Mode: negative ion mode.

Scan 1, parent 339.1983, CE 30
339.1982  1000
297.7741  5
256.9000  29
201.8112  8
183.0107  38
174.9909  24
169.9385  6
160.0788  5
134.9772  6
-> Best ion formula, uncertain: C19H31O3S-. This scan alone may not settle the call. Retention 1.0 min.

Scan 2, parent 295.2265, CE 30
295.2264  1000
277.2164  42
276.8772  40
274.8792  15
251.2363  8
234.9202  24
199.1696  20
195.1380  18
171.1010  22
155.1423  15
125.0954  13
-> Composition C18H31O3-; not identified further. (p = 0.98). Retention 1.0 min.
Fragment ions: m/z 295.2264 precursor | m/z 277.2164 C18H29O2- loss of H2O | m/z 251.2363 C17H31O- loss of CO2 | m/z 199.1696 C12H23O2- loss of C6H8O | m/z 195.1380 C12H19O2- loss of C6H12O | m/z 171.1010 C9H15O3- loss of C9H16

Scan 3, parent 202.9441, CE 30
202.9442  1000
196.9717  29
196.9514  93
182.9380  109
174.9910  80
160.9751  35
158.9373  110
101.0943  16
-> Reads as inorganic or metal-containing ion. (p = 0.80). Retention 1.0 min.

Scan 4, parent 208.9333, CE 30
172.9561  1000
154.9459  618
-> Composition C7H4Cl3O-; not identified further. This scan alone may not settle the call. (p = 0.92). Retention 1.0 min.
Fragment ions: m/z 172.9561 C7H3Cl2O- loss of HCl

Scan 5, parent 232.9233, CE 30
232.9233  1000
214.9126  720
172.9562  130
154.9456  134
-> Reads as inorganic or metal-containing ion. (p = 0.80). Retention 1.0 min.

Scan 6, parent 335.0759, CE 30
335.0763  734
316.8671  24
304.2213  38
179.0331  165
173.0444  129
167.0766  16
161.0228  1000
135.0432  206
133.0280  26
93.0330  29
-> Likely formula C16H16O8 ([M-H]-, ion C16H15O8-). (p = 0.87). Retention 1.0 min.
Fragment ions: m/z 335.0763 precursor | m/z 179.0331 C9H7O4- loss of C7H8O4 | m/z 173.0444 C7H9O5- loss of C9H6O3 | m/z 161.0228 C9H5O3- loss of C7H10O5
Candidates for C16H16O8 [M-H]-, with the chance of each: 3-Caffeoylquinic acid lactone, O=C(C=Cc1ccc(O)c(O)c1)OC1CC2(O)CC(OC2=O)C1O, p=10% | 4-Caffeoyl-1,5-quinide, O=C(C=Cc1ccc(O)c(O)c1)OC1C(O)CC2(O)CC1OC2=O, p=9% | 4-o-caffeoylshikimic acid, O=C(C=Cc1ccc(O)c(O)c1)OC1C(O)C=C(C(=O)O)CC1O, p=4% | Dactylifric acid, O=C(C=Cc1ccc(O)c(O)c1)OC1C=C(C(=O)O)CC(O)C1O, p=4% | O=C(C=Cc1ccc(O)c(O)c1)OC1CC2(O)CC(O)C1OC2=O, p=3% | something else, p=70%

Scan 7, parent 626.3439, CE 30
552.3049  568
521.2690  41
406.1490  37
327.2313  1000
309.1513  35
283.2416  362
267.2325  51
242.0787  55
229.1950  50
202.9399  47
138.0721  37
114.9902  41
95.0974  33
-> A weak lead: LPC 22:6, C30H50NO7P, [M+CH3COO]-. (p = 0.52). Retention 1.0 min.
Fragment ions: m/z 552.3049 C29H47NO7P- loss of C3H6O2 | m/z 327.2313 C22H31O2- | m/z 283.2416 C21H31- | m/z 267.2325 C17H31O2- | m/z 242.0787 C7H17NO6P- | m/z 229.1950 C17H25-

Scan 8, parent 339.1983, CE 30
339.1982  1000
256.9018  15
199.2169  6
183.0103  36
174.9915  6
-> Best ion formula, uncertain: C19H31O3S-. This scan alone may not settle the call. (p = 0.73). Retention 1.0 min.
Fragment ions: m/z 339.1982 precursor | m/z 183.0103 C8H7O3S- loss of C11H24

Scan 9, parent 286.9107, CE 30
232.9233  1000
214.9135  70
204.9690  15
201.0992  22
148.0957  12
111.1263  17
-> Reads as metal adduct ion. (p = 0.62). Retention 1.0 min.

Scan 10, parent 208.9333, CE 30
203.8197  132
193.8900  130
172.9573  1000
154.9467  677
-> Composition C7H4Cl3O-; not identified further. This scan alone may not settle the call. Retention 1.0 min.

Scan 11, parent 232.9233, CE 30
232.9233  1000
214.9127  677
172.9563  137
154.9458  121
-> Reads as inorganic or metal-containing ion. (p = 0.80). Retention 1.0 min.

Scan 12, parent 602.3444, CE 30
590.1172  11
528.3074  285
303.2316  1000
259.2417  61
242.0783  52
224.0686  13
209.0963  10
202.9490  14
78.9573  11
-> Best ion formula, uncertain: C30H53NO9P-. (p = 0.82). Retention 1.0 min.
Fragment ions: m/z 528.3074 C27H47NO7P- loss of C3H6O2 | m/z 303.2316 C20H31O2- | m/z 259.2417 C19H31- | m/z 242.0783 C7H17NO6P-

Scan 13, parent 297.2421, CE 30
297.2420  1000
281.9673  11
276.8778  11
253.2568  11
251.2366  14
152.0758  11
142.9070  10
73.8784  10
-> Best ion formula, uncertain: C18H33O3-. Possibly formed in the source. Retention 1.0 min.

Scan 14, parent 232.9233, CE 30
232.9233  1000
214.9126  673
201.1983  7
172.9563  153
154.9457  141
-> Reads as inorganic or metal-containing ion. (p = 0.80). Retention 1.1 min.

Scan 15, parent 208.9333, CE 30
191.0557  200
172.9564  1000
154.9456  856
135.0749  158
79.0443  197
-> Likely formula C7H5Cl3O ([M-H]-, ion C7H4Cl3O-). (p = 0.80). Retention 1.1 min.
Fragment ions: m/z 172.9564 C7H3Cl2O- loss of HCl

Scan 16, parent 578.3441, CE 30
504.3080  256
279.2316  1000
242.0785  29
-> A weak lead: LPC 18:2, C26H50NO7P, [M+CH3COO]-. (p = 0.67). Retention 1.1 min.
Fragment ions: m/z 504.3080 C25H47NO7P- loss of C3H6O2 | m/z 279.2316 C18H31O2-

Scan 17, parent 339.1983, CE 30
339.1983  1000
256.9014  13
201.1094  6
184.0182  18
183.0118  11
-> Best ion formula, uncertain: C19H31O3S-. This scan alone may not settle the call. (p = 0.73). Retention 1.1 min.
Fragment ions: m/z 339.1983 precursor | m/z 184.0182 C8H8O3S-• | m/z 183.0118 C8H7O3S- loss of C11H24

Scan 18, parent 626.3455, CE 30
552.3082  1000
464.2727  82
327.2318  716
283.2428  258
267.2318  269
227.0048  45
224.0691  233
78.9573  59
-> Best ion formula, uncertain: C32H53NO9P-. (p = 0.77). Retention 1.1 min.
Fragment ions: m/z 552.3082 C29H47NO7P- loss of C3H6O2 | m/z 327.2318 C22H31O2- | m/z 283.2428 C21H31- | m/z 267.2318 C17H31O2- | m/z 224.0691 C7H15NO5P-

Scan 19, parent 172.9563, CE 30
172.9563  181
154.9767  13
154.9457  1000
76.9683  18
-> Best ion formula, uncertain: C7H3Cl2O-. Possibly formed in the source. (p = 0.84). Retention 1.1 min.

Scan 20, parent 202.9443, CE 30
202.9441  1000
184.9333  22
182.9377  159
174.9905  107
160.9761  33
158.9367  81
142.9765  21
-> Reads as inorganic or metal-containing ion. (p = 0.80). Retention 1.1 min.

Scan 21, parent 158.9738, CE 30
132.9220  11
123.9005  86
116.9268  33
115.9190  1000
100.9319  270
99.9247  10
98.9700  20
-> Reads as inorganic or metal-containing ion. (p = 0.80). Retention 1.1 min.

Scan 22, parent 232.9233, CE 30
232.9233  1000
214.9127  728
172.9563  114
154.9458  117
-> Reads as inorganic or metal-containing ion. (p = 0.80). Retention 1.1 min.

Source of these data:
MS platform: Thermo Q Exactive Plus Orbitrap
Study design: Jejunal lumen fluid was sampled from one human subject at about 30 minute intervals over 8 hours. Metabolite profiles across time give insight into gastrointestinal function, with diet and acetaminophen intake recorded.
Run details: run type: pooled QC; method: CSH, negative mode; material: Jejunum
Study: Metabolomics Analysis of Time-Series Gastrointestinal Lumen Samples
